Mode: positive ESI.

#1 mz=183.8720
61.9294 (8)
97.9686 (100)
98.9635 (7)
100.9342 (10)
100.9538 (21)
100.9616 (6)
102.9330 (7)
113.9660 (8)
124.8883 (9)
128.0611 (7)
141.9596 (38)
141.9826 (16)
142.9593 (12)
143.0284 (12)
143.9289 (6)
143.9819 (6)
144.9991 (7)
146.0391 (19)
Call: Reads as inorganic or metal-containing ion. Retention time: 132 s.

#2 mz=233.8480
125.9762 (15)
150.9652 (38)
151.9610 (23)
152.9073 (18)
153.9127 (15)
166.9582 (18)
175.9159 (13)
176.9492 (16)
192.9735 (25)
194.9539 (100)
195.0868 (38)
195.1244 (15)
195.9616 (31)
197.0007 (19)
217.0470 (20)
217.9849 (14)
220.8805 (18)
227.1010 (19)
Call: Reads as inorganic or metal-containing ion. Retention time: 95 s.

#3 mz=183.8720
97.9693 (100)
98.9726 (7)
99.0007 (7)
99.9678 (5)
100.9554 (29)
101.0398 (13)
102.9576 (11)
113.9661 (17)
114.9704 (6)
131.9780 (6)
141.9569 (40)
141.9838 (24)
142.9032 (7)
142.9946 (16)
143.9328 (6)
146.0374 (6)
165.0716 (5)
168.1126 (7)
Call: Reads as inorganic or metal-containing ion. Retention time: 132 s.

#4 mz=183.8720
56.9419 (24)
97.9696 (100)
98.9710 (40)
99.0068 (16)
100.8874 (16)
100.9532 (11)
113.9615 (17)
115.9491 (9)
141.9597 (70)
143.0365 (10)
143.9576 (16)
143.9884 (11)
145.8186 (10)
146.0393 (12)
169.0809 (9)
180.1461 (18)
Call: Reads as inorganic or metal-containing ion. Retention time: 132 s.

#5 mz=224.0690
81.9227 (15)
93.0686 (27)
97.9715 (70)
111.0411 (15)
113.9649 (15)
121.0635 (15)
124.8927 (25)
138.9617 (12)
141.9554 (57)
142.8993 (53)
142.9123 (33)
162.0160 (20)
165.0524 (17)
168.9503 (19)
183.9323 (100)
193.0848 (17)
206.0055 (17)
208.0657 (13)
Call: Reads as inorganic or metal-containing ion. This scan alone may not settle the call. Retention time: 74 s.

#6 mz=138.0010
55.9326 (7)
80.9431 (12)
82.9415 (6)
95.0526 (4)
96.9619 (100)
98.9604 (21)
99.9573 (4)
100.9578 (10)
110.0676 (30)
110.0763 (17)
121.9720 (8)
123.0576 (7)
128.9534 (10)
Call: Reads as inorganic or metal-containing ion. Retention time: 94 s.

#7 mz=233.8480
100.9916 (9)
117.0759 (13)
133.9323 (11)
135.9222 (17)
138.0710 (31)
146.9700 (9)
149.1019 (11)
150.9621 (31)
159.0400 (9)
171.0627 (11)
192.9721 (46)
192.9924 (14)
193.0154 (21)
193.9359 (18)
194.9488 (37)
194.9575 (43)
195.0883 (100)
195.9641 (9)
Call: Tentative composition C4BrCl2NNa+. This scan alone may not settle the call. Some main peaks are unassigned, so the spectrum may be mixed. Retention time: 125 s.

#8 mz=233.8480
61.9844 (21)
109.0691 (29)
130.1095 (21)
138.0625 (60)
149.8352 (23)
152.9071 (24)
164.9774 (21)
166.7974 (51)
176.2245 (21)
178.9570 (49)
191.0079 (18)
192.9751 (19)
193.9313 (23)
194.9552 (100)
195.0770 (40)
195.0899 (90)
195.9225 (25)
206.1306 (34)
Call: Tentative composition C4BrCl2NNa+. This scan alone may not settle the call. Some main peaks are unassigned, so the spectrum may be mixed. Retention time: 125 s.

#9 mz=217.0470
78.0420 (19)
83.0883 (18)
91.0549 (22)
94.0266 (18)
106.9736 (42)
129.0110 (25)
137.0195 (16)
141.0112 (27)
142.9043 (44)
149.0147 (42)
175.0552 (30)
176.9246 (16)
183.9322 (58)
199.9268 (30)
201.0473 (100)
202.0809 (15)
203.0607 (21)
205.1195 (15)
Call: By mass alone: 91.0549 C7H7+. Possible markers: 91.0549 (benzyl or tropylium). Retention time: 92 s.

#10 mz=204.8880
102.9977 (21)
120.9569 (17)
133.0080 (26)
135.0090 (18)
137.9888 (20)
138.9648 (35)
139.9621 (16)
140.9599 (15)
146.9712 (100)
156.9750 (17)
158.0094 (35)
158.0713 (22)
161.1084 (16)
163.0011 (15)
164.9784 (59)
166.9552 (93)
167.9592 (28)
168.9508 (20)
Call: Not annotated. Retention time: 81 s.

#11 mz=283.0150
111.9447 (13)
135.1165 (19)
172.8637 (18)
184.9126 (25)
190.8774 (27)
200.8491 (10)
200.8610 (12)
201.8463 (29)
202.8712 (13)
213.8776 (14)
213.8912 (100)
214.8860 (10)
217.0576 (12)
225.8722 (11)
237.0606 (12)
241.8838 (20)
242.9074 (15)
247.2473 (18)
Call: Reads as inorganic or metal-containing ion. Retention time: 106 s.

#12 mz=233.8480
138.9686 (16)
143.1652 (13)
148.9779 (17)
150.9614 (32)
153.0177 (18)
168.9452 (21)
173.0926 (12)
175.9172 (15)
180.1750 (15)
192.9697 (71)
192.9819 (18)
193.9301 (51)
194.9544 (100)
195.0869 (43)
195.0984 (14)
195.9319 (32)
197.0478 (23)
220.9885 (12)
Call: Tentative composition C4BrCl2NNa+. This scan alone may not settle the call. Some main peaks are unassigned, so the spectrum may be mixed. Retention time: 95 s.

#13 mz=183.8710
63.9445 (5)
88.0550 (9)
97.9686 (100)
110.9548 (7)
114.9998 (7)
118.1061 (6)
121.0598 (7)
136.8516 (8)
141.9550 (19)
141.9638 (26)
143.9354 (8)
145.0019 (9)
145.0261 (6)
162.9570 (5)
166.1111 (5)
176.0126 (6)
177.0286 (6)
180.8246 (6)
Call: Reads as inorganic or metal-containing ion. This scan alone may not settle the call. Retention time: 101 s.

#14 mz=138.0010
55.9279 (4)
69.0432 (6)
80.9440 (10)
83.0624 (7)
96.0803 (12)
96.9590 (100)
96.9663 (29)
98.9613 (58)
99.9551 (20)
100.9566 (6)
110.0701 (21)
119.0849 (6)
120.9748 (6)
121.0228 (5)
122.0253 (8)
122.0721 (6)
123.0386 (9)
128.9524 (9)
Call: Reads as inorganic or metal-containing ion. Retention time: 123 s.

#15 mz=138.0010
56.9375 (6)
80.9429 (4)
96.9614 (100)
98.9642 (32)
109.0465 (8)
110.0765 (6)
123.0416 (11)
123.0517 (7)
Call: Reads as inorganic or metal-containing ion. Retention time: 124 s.

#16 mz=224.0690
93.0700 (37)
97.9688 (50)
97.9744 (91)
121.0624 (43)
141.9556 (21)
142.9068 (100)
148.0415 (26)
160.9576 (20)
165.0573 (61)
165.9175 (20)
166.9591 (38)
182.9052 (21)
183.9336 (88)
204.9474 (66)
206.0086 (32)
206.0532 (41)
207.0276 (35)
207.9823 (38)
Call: Reads as inorganic or metal-containing ion. This scan alone may not settle the call. Retention time: 74 s.

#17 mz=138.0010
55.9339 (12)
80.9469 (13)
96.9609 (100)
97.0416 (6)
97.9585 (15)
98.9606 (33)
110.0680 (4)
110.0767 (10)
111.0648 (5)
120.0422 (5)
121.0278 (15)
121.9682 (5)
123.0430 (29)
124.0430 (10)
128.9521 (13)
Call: Reads as inorganic or metal-containing ion. Retention time: 94 s.

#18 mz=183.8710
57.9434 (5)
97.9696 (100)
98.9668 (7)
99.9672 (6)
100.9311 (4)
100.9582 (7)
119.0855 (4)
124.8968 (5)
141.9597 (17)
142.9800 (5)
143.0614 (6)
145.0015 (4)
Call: Reads as inorganic or metal-containing ion. Retention time: 102 s.

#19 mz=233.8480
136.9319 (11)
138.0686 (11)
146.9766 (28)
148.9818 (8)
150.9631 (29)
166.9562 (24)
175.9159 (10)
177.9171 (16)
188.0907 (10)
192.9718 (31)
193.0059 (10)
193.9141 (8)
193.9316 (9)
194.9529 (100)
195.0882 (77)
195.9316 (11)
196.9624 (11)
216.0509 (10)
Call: Tentative composition C4BrCl2NNa+. This scan alone may not settle the call. Some main peaks are unassigned, so the spectrum may be mixed. Retention time: 125 s.

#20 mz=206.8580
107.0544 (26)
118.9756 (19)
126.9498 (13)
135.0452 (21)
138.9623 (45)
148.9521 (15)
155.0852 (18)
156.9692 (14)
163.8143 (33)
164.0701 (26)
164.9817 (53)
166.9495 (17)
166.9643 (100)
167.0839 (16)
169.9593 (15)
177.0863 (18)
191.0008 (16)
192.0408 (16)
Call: Unassigned. Retention time: 75 s.

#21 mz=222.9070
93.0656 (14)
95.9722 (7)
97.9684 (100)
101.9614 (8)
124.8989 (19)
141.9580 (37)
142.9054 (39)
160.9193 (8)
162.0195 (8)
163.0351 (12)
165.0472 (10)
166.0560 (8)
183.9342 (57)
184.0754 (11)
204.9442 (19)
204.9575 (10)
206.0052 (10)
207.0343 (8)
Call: Reads as inorganic or metal-containing ion. Retention time: 135 s.

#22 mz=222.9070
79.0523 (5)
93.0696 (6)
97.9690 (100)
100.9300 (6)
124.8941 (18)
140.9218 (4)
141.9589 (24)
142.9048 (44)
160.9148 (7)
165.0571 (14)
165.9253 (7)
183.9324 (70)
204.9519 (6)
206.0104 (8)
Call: Reads as inorganic or metal-containing ion. Retention time: 135 s.

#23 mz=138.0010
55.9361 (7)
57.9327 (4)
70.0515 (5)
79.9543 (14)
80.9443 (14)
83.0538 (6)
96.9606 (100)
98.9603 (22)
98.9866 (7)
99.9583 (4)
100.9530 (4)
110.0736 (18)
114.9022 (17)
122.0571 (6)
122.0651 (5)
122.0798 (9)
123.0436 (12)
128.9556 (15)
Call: Reads as inorganic or metal-containing ion. Retention time: 123 s.

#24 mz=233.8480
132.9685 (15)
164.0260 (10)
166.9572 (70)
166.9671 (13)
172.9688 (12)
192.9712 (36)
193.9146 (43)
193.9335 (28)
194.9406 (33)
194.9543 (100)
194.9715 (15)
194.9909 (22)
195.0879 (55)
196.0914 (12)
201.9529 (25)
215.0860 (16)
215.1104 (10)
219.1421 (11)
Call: Tentative composition C4BrCl2NNa+. This scan alone may not settle the call. Some main peaks are unassigned, so the spectrum may be mixed. Retention time: 95 s.

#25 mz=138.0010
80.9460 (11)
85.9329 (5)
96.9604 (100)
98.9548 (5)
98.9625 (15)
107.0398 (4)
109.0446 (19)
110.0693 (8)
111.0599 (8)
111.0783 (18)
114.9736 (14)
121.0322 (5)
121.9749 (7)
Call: Reads as inorganic or metal-containing ion. Retention time: 92 s.

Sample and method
Mass spectrometer: Xevo TQ MS
Run type: blank
Study: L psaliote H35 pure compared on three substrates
Tags: Hyperparasite fungi
